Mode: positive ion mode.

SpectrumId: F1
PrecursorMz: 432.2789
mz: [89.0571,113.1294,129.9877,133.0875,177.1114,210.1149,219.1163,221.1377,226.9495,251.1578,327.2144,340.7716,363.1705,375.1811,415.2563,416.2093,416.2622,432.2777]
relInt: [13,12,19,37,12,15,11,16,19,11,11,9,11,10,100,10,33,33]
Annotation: The ion is C18H42NO10+. A better scan would help confirm this. Observed at 764 s.

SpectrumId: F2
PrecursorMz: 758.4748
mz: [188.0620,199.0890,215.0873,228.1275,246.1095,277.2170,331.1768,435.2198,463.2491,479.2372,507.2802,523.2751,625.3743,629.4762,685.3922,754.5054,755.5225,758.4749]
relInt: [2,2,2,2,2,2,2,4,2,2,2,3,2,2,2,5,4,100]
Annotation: Ion formula probably C32H72NO18+. Another ion of the same compound would help confirm this. Observed at 769 s.

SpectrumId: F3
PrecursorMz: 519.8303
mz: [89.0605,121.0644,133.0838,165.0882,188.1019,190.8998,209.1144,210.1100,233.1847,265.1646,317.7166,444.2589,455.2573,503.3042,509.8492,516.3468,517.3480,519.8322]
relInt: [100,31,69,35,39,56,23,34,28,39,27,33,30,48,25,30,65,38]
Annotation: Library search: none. Formula: undetermined. Small ions: 89.0605 C4H9O2+. Possible markers: 89.0605 (polyethylene glycol unit). Observed at 797 s.

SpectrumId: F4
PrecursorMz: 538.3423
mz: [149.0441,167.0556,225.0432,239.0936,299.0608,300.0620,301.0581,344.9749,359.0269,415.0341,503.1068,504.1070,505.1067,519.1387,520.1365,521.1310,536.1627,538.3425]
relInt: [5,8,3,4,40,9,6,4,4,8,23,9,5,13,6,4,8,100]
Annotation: Reads as siloxane background ion. Observed at 810 s.

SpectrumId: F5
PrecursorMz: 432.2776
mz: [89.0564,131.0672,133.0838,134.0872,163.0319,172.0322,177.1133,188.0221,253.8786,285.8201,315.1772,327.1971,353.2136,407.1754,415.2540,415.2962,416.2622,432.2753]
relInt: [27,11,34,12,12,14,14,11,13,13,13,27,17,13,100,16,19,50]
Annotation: The ion is C18H42NO10+. A better scan would help confirm this. Observed at 820 s.

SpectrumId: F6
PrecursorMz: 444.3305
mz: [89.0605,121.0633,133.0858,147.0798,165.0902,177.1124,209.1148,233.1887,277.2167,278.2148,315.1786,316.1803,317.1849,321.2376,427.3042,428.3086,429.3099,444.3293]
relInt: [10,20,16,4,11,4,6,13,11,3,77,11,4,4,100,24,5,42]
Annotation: [M+NH4]+ of C24H42O6, probably CC(C)(C)CC(C)(C)c1ccc(OCCOCCOCCOCCOCCO)cc1. Class: Benzene and substituted derivatives. Observed at 822 s.
Peaks: m/z 444.3293 C24H46NO6+ (precursor) | m/z 427.3042 C24H43O6+ loss of NH3 | m/z 315.1786 C16H27O6+ | m/z 233.1887 C16H25O+ | m/z 209.1148 C12H17O3+ | m/z 165.0902 C10H13O2+ | m/z 147.0798 C10H11O+ | m/z 121.0633 C8H9O+
Ranked candidates for C24H42O6 [M+NH4]+: CC(C)(C)CC(C)(C)c1ccc(OCCOCCOCCOCCOCCO)cc1: 75% | CCCCCC(C)(C)c1ccc(OCCOCCOCCOCCOCCO)cc1: 5% | none of these: 20%

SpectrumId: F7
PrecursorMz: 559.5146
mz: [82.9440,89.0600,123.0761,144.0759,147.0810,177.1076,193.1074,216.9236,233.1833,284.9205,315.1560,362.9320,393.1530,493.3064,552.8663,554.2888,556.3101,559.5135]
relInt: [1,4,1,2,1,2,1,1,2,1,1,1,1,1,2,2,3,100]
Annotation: Ion formula probably C34H68N2NaO2+. Another ion of the same compound would help confirm this. Observed at 852 s.

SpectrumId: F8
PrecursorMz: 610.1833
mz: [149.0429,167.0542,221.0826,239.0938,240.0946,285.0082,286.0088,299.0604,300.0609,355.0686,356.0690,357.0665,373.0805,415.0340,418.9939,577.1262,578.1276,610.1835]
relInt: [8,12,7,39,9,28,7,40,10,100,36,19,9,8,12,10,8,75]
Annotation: Reads as siloxane background ion. Observed at 855 s.

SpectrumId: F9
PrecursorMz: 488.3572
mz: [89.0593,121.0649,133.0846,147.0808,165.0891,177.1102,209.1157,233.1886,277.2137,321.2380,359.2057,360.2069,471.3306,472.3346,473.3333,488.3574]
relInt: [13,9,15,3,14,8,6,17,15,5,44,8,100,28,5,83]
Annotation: [M+NH4]+ of C26H46O7, probably CC(C)(C)CC(C)(C)c1ccc(OCCOCCOCCOCCOCCOCCO)cc1. Class: Benzene and substituted derivatives. Observed at 855 s.
Peaks: m/z 488.3574 C26H50NO7+ (precursor) | m/z 471.3306 C26H47O7+ loss of NH3 | m/z 359.2057 C18H31O7+ | m/z 233.1886 C16H25O+ | m/z 209.1157 C12H17O3+ | m/z 165.0891 C10H13O2+ | m/z 121.0649 C8H9O+
Ranked candidates for C26H46O7 [M+NH4]+: CC(C)(C)CC(C)(C)c1ccc(OCCOCCOCCOCCOCCOCCO)cc1: 77% | none of these: 23%

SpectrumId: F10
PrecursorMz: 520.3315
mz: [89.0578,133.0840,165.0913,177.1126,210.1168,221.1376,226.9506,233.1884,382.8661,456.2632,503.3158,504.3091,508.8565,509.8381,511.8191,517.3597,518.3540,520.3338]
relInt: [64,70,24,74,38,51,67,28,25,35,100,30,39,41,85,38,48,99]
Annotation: Ion formula probably C22H50NO12+. Much of the strong signal is not assigned to this ion. Observed at 867 s.

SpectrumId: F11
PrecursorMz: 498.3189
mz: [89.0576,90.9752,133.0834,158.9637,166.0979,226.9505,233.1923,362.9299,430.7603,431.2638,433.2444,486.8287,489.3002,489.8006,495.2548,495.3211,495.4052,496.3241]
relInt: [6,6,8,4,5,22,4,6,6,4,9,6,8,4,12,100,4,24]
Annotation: Ion formula probably C23H49NO8P+. The call may need more than this one scan. Much of the strong signal is not assigned to this ion. Observed at 869 s.

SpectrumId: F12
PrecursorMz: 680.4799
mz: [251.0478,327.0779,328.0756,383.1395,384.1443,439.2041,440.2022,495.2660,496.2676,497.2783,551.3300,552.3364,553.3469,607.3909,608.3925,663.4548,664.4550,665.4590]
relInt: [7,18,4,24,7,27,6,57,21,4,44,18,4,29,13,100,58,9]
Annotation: [M+NH4]+ of C42H63O4P, probably Tris(2,4-di-tert-butylphenyl)phosphate, CC(C)(C)c1ccc(OP(=O)(Oc2ccc(C(C)(C)C)cc2C(C)(C)C)Oc2ccc(C(C)(C)C)cc2C(C)(C)C)c(C(C)(C)C)c1. Class: Organic phosphoric acids and derivatives. Observed at 873 s.
Peaks: m/z 663.4548 C42H64O4P+ loss of NH3 | m/z 607.3909 C38H56O4P+ loss of C4H11N | m/z 551.3300 C34H48O4P+ | m/z 495.2660 C30H40O4P+ | m/z 439.2041 C26H32O4P+ | m/z 383.1395 C22H24O4P+
Ranked candidates for C42H63O4P [M+NH4]+: Tris(2,4-di-tert-butylphenyl)phosphate, CC(C)(C)c1ccc(OP(=O)(Oc2ccc(C(C)(C)C)cc2C(C)(C)C)Oc2ccc(C(C)(C)C)cc2C(C)(C)C)c(C(C)(C)C)c1: 77% | none of these: 23%

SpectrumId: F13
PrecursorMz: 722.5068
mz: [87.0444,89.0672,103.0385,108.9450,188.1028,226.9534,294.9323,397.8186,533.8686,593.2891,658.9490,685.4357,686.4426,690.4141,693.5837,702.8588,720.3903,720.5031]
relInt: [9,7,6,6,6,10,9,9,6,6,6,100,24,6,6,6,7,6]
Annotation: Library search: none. Formula: undetermined. Small ions: 103.0385 C4H7O3+, 87.0444 C4H7O2+. Observed at 876 s.

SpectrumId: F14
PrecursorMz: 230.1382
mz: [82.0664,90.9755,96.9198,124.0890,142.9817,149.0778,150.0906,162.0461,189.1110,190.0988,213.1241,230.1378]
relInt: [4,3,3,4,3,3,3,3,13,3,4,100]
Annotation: The ion is C12H16N5+. A better scan would help confirm this. Observed at 878 s.

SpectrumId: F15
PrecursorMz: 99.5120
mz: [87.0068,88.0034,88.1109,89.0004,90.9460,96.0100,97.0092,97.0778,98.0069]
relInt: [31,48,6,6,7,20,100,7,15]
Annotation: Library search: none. Formula: undetermined. Observed at 882 s.

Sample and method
Species: Citrus sinensis
Instrument: maXis 4G
Study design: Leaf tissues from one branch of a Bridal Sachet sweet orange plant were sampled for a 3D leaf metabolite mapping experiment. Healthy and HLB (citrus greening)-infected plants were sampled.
Material: leaf
Extract: ethanol (100%)
Data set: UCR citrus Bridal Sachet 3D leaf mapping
Keywords: citrus, orange, HLB, greening, leaf
Repository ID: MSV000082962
